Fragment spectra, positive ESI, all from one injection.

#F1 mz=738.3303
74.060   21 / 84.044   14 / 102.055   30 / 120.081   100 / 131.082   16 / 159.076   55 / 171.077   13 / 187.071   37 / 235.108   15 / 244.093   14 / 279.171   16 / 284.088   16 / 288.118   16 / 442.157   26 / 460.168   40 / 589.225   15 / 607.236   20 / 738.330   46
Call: Small ions: 171.077 C7H11N2O3+, 159.076 C6H11N2O3+, 131.082 C5H11N2O2+, 120.081 C8H10N+, 102.055 C4H8NO2+, 84.044 C4H6NO+, 74.060 C3H8NO+. Possible markers: 120.081 (phenylalanine immonium). Candidate ion formulas, none certain: C31H52N3O17+ (100% of fragment height). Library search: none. RT 3.5 min.

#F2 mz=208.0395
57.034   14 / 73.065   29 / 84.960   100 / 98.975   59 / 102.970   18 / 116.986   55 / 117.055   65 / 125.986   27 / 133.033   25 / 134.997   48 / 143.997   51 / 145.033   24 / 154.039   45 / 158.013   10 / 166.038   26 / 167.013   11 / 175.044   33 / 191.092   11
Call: Likely inorganic or metal-containing ion. This scan alone may not settle the call. Estimated probability 0.78. RT 3.5 min.

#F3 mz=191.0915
57.034   97 (C3H5O+) / 58.037   3 / 59.049   4 (C3H7O+) / 75.044   100 (C3H7O2+) / 76.047   3 / 87.044   10 (C4H7O2+) / 101.060   3 / 116.966   3 / 128.019   4 / 131.070   21 (C6H11O3+ (C2H4O2 lost)) / 139.982   9 / 140.030   4 / 149.024   7 / 149.081   5 (C6H13O4+ (C2H2O lost)) / 167.977   22 / 168.025   6 / 191.091   7 (precursor)
Call: Likely formula C8H14O5 ([M+H]+, ion C8H15O5+). Estimated probability 0.78. RT 3.5 min.

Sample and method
Organism or sample type: Baboon
Mass spectrometer: Q Exactive
Preparation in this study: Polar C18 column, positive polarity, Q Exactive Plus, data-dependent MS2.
Study design: Untargeted LC-MS/MS profiling of baboon blood samples run in positive mode with a pooled QC.
Method: Polar C18, positive polarity, Q Exactive Plus, ddMS2
Material: blood
Data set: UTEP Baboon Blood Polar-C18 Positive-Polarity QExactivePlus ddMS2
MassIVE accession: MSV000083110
